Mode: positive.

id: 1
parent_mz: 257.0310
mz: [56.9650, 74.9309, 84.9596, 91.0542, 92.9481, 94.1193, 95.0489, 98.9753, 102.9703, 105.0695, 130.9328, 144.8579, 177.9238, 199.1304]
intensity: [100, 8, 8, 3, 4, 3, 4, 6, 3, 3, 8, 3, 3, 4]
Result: Reads as inorganic or metal-containing ion. Collision energy 80.

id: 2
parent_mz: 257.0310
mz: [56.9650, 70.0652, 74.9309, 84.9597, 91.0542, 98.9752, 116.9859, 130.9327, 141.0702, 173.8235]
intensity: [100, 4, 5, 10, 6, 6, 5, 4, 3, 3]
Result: Reads as inorganic or metal-containing ion. Collision energy 80.

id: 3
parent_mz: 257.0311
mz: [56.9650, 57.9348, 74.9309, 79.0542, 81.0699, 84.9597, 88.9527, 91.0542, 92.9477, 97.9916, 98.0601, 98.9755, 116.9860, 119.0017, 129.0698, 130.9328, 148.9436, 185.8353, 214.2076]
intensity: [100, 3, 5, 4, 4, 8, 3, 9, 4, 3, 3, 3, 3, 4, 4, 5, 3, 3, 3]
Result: Reads as inorganic or metal-containing ion. Collision energy 80.

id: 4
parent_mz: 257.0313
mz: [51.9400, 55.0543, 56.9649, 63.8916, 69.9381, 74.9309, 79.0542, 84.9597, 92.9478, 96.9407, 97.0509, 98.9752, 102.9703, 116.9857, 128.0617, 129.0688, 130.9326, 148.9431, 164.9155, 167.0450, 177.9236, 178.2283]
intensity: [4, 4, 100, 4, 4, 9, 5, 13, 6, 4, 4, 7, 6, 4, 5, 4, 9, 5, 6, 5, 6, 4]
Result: Reads as inorganic or metal-containing ion. Collision energy 80.

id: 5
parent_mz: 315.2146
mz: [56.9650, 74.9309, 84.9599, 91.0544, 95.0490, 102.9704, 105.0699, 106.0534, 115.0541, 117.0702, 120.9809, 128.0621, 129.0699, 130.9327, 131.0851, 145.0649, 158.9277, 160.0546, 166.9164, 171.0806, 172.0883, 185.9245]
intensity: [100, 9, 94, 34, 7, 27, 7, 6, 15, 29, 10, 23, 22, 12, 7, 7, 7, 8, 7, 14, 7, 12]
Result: Ion formula C15H32NaO5+; adduct and structure open. This ion alone may not settle the call. Much of the strong signal is not assigned to this ion. Collision energy 80.

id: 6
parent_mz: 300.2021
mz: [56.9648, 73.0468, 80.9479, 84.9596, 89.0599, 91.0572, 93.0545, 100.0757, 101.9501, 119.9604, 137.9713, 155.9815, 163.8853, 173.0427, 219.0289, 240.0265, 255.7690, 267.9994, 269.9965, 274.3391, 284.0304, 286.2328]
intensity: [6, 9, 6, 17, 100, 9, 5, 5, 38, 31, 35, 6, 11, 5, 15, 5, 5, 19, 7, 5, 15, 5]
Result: Tentatively Hexaethylene glycol, OCCOCCOCCOCCOCCOCCO (C12H26O7, [M+NH4]+). Much of the strong signal is not assigned to this ion. Collision energy 50.

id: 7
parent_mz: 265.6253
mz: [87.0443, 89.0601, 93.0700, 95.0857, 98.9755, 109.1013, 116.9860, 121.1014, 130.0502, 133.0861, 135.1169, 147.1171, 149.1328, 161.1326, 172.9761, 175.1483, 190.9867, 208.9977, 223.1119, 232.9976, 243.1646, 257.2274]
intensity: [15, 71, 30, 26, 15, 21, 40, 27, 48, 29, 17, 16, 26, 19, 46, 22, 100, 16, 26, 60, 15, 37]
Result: No formula scored well. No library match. Collision energy 20.

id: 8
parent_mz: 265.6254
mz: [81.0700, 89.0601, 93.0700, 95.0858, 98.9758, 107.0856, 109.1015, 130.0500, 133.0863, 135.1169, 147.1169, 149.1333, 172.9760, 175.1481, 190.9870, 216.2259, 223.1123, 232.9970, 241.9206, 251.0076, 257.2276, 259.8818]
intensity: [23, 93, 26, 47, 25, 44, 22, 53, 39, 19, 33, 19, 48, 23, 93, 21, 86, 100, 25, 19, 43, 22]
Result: No formula scored well. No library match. Collision energy 20.

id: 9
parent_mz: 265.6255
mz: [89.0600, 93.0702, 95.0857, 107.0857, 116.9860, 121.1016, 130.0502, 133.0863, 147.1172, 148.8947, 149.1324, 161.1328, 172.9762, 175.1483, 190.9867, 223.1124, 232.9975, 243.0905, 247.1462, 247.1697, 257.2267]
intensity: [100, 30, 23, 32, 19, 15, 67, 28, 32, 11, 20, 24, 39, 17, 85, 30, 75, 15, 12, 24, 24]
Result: No formula scored well. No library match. Collision energy 20.

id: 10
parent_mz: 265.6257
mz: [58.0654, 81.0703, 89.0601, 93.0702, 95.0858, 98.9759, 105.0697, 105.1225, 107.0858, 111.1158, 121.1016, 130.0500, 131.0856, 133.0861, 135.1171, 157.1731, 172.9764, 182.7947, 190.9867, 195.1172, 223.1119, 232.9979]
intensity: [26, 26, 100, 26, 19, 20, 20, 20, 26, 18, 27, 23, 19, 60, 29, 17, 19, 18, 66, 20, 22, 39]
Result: By mass alone: 58.0654 C3H8N+. No formula scored well. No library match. Collision energy 20.

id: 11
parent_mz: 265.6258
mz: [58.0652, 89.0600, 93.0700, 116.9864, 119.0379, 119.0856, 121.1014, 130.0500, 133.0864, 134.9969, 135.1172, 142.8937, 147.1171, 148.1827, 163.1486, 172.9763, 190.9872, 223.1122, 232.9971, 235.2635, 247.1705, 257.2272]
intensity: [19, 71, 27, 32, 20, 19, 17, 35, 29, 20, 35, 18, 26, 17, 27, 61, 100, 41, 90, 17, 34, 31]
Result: By mass alone: 58.0652 C3H8N+. No formula scored well. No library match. Collision energy 20.

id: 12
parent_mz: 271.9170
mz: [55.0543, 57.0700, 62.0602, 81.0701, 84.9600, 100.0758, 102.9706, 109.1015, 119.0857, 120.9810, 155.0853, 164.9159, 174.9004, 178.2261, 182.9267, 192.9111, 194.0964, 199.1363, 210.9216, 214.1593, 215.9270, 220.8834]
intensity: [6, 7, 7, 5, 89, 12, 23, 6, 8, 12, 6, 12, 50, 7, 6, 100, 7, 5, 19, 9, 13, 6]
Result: Reads as inorganic or metal-containing ion. This scan alone may not settle the call. Collision energy 40.

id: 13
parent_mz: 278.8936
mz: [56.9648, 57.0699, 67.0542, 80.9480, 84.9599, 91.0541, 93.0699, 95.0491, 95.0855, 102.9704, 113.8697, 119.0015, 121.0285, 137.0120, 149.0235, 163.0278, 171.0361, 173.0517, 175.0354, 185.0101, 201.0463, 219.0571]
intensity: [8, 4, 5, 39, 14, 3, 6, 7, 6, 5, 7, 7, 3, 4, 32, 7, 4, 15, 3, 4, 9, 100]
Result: No formula scored well. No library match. Collision energy 50.

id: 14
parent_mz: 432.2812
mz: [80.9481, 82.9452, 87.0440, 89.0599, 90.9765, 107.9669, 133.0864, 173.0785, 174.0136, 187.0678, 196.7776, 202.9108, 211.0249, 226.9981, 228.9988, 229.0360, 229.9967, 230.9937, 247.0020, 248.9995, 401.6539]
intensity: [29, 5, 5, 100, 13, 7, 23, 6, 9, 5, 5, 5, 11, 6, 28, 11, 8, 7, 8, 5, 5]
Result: [M+NH4]+ of C18H38O10, probably Nonaethylene glycol, OCCOCCOCCOCCOCCOCCOCCOCCOCCO. Collision energy 40.
Possible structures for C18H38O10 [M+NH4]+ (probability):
72% Nonaethylene glycol, OCCOCCOCCOCCOCCOCCOCCOCCOCCO
28% something else
Peak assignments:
m/z 87.0440 C4H7O2+
m/z 89.0599 C4H9O2+
m/z 133.0864 C6H13O3+

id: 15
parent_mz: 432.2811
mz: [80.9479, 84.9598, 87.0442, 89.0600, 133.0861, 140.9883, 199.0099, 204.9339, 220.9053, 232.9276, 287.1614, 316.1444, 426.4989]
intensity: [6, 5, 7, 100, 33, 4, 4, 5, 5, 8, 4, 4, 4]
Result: [M+NH4]+ of C18H38O10, probably Nonaethylene glycol, OCCOCCOCCOCCOCCOCCOCCOCCOCCO. This scan alone may not settle the call. Collision energy 40.
Possible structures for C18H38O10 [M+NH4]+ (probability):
70% Nonaethylene glycol, OCCOCCOCCOCCOCCOCCOCCOCCOCCO
30% something else
Peak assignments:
m/z 87.0442 C4H7O2+
m/z 89.0600 C4H9O2+
m/z 133.0861 C6H13O3+

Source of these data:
Study organism: Homo sapiens
Project: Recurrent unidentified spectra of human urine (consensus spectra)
